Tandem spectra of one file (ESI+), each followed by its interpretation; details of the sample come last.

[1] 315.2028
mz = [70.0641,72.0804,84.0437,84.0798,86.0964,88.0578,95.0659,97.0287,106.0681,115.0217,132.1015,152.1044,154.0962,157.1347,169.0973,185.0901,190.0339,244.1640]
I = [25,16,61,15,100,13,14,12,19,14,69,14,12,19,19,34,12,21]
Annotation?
[M+H]+ of C14H26N4O4; probably alanylprolyllysine, CC(N)C(=O)N1CCCC1C(=O)NC(CCCCN)C(=O)O or a near isomer. Likely class: Polypeptides. A better scan would help confirm this. Eluted at 2.3 min.
Ranked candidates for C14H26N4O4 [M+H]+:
- alanylprolyllysine, CC(N)C(=O)N1CCCC1C(=O)NC(CCCCN)C(=O)O (47%)
- none of these (53%)
Peak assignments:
- 169.0973 C8H13N2O2+
- 132.1015 C6H14NO2+
- 97.0287 C5H5O2+
- 86.0964 C5H12N+
- 84.0437 C4H6NO+
- 72.0804 C4H10N+

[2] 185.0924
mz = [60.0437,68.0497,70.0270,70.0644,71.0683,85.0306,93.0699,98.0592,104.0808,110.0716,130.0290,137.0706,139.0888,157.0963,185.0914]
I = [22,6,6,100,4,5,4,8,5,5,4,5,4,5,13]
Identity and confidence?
Ion C8H13N2O3+, likely [M+H]+ of C8H12N2O3; structure open. Likely class: Carboxylic acids and derivatives. A better scan would help confirm this. Eluted at 2.2 min.
Ranked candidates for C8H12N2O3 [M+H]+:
- O=C1NC(CO)C(=O)N2CCCC12 (28%)
- O=C1C(CO)NC(=O)N2CCCC12 (7%)
- none of these (65%)
Peak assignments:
- 185.0914 C8H13N2O3+ precursor
- 157.0963 C7H13N2O2+
- 137.0706 C7H9N2O+
- 98.0592 C5H8NO+
- 93.0699 C7H9+
- 70.0644 C4H8N+
- 68.0497 C4H6N+
- 60.0437 C2H6NO+

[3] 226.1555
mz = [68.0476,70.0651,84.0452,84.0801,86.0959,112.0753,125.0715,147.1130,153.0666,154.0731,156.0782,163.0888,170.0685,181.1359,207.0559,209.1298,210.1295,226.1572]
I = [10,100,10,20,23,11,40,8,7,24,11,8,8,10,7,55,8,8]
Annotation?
Best ion formula, uncertain: C11H20N3O2+. Eluted at 2.3 min.
Peak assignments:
- 226.1572 C11H20N3O2+ precursor
- 209.1298 C11H17N2O2+
- 154.0731 C7H10N2O2+•
- 153.0666 C7H9N2O2+
- 147.1130 C6H15N2O2+
- 125.0715 C6H9N2O+
- 112.0753 C6H10NO+
- 86.0959 C5H12N+
- 84.0801 C5H10N+
- 84.0452 C4H6NO+
- 70.0651 C4H8N+

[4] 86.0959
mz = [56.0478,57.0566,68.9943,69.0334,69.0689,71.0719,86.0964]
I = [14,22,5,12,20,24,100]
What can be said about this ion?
The ion is C5H12N+. A better scan would help confirm this. Eluted at 2.3 min.

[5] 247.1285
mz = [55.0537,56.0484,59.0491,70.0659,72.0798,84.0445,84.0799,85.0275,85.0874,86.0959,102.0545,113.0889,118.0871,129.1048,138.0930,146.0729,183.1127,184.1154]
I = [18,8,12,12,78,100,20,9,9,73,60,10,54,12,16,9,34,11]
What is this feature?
Tentatively H-glu-val-oh, CC(C)C(NC(=O)C(N)CCC(=O)O)C(=O)O or a related isomer (C10H18N2O5, [M+H]+). Likely class: Carboxylic acids and derivatives. Eluted at 2.2 min.
Ranked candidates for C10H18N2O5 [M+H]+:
- H-glu-val-oh, CC(C)C(NC(=O)C(N)CCC(=O)O)C(=O)O (42%)
- gamma-glutamylvaline, CC(C)C(NC(=O)CCC(N)C(=O)O)C(=O)O (5%)
- none of these (53%)
Peak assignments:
- 183.1127 C9H15N2O2+
- 118.0871 C5H12NO2+
- 102.0545 C4H8NO2+
- 86.0959 C5H12N+
- 85.0275 C4H5O2+
- 84.0799 C5H10N+
- 84.0445 C4H6NO+
- 72.0798 C4H10N+
- 70.0659 C4H8N+
- 59.0491 C3H7O+
- 55.0537 C4H7+

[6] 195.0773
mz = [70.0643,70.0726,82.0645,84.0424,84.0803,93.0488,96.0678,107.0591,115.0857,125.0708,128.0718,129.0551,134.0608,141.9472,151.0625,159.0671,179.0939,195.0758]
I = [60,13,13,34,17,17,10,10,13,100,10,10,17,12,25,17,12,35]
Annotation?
Ion C9H11N2O3+, likely [M+H]+ of C9H10N2O3; structure open. A better scan would help confirm this. Eluted at 2.2 min.
Peak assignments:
- 195.0758 C9H11N2O3+ precursor
- 151.0625 C8H9NO2+•
- 134.0608 C8H8NO+
- 129.0551 C6H9O3+
- 125.0708 C6H9N2O+
- 82.0645 C5H8N+
- 70.0643 C4H8N+

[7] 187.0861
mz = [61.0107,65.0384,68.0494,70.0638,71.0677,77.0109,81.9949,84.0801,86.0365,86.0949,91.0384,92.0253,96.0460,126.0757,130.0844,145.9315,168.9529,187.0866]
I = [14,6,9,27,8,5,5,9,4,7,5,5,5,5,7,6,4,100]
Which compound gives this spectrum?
Best ion formula, uncertain: C11H11N2O+. A better scan would help confirm this. Eluted at 2.2 min.

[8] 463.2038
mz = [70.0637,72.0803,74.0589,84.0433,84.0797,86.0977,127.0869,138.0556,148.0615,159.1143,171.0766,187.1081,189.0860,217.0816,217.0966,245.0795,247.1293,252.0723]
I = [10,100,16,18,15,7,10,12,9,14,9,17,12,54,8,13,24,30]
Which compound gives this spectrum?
Ion C18H31N4O10+, likely [M+H]+ of C18H30N4O10; structure open. A better scan would help confirm this. Eluted at 2.2 min.
Peak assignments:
- 252.0723 C8H14NO8+
- 247.1293 C10H19N2O5+
- 217.0966 C12H13N2O2+
- 217.0816 C8H13N2O5+
- 189.0860 C7H13N2O4+
- 187.1081 C8H15N2O3+
- 171.0766 C7H11N2O3+
- 148.0615 C5H10NO4+
- 138.0556 C7H8NO2+
- 127.0869 C6H11N2O+
- 72.0803 C4H10N+

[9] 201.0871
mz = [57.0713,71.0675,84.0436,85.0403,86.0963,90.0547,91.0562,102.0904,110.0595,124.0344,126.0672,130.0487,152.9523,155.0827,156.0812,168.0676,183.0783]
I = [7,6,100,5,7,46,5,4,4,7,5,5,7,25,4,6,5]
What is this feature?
The ion is C8H13N2O4+. A better scan would help confirm this. Eluted at 2.2 min.
Peak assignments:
- 110.0595 C6H8NO+
- 90.0547 C3H8NO2+
- 86.0963 C5H12N+
- 85.0403 C3H5N2O+
- 84.0436 C4H6NO+

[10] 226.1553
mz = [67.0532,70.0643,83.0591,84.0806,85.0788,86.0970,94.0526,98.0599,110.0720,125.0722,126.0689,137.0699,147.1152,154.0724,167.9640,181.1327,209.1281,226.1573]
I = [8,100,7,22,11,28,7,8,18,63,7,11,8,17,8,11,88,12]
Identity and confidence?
Ion C11H20N3O2+, likely [M+H]+ of C11H19N3O2; structure open. Likely class: Carboxylic acids and derivatives. Eluted at 2.3 min.
Peak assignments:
- 226.1573 C11H20N3O2+ precursor
- 209.1281 C11H17N2O2+
- 181.1327 C10H17N2O+
- 110.0720 C5H8N3+
- 98.0599 C5H8NO+
- 86.0970 C5H12N+
- 84.0806 C5H10N+
- 70.0643 C4H8N+

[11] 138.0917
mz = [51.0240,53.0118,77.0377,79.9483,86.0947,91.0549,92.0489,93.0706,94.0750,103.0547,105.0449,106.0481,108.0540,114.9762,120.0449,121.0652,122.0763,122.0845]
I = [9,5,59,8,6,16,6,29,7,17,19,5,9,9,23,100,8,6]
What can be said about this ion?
The ion is C8H12NO+. Likely class: Benzene and substituted derivatives. A better scan would help confirm this. Eluted at 2.3 min.
Peak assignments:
- 121.0652 C8H9O+
- 103.0547 C8H7+
- 93.0706 C7H9+
- 92.0489 C6H6N+
- 91.0549 C7H7+
- 77.0377 C6H5+

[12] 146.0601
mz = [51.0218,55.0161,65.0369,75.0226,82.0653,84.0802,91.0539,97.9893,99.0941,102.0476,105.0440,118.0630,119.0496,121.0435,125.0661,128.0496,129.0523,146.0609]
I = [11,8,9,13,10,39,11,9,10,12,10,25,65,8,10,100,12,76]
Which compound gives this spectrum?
The ion is C9H8NO+. A better scan would help confirm this. Eluted at 2.2 min.
Peak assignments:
- 146.0609 C9H8NO+ precursor
- 128.0496 C9H6N+
- 119.0496 C8H7O+
- 91.0539 C7H7+

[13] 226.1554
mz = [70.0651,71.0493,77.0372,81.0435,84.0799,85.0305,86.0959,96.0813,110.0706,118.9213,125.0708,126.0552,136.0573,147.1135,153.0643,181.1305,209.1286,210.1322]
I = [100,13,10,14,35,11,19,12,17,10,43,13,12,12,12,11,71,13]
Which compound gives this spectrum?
Best ion formula, uncertain: C11H20N3O2+. Eluted at 2.2 min.
Peak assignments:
- 209.1286 C11H17N2O2+
- 147.1135 C6H15N2O2+
- 126.0552 C6H8NO2+
- 125.0708 C6H9N2O+
- 110.0706 C5H8N3+
- 96.0813 C6H10N+
- 86.0959 C5H12N+
- 84.0799 C5H10N+
- 71.0493 C4H7O+
- 70.0651 C4H8N+

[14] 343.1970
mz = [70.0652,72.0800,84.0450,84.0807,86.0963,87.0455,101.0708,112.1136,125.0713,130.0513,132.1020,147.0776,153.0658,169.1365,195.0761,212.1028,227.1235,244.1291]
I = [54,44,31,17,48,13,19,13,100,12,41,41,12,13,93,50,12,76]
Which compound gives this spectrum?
Tentatively Val-Pro-Gln, CC(C)C(N)C(=O)N1CCCC1C(=O)NC(CCC(N)=O)C(=O)O or a related isomer (C15H26N4O5, [M+H]+). Eluted at 2.2 min.
Ranked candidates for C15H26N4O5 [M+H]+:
- Val-Pro-Gln, CC(C)C(N)C(=O)N1CCCC1C(=O)NC(CCC(N)=O)C(=O)O (50%)
- none of these (50%)
Peak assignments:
- 244.1291 C10H18N3O4+
- 212.1028 C9H14N3O3+
- 195.0761 C9H11N2O3+
- 153.0658 C7H9N2O2+
- 132.1020 C6H14NO2+
- 125.0713 C6H9N2O+
- 101.0708 C4H9N2O+
- 86.0963 C5H12N+
- 84.0807 C5H10N+
- 84.0450 C4H6NO+
- 72.0800 C4H10N+
- 70.0652 C4H8N+

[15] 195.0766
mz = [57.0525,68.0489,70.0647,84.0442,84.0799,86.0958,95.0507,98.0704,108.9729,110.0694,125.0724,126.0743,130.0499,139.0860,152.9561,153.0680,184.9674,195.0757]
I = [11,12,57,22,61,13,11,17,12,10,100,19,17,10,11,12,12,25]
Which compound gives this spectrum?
The ion is C9H11N2O3+. A better scan would help confirm this. Eluted at 2.3 min.

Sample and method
Sample origin: Pseudomonas aeruginosa
Acquired on: timsTOF Pro
Time: grown to OD600 about 2
Material: bacterial cell pellet
Method: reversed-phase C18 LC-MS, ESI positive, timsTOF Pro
Strain: isolate F1764
Extract: methanol
Medium: LB medium
Project: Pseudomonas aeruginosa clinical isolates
Tags: Pseudomonas aeruginosa
Repository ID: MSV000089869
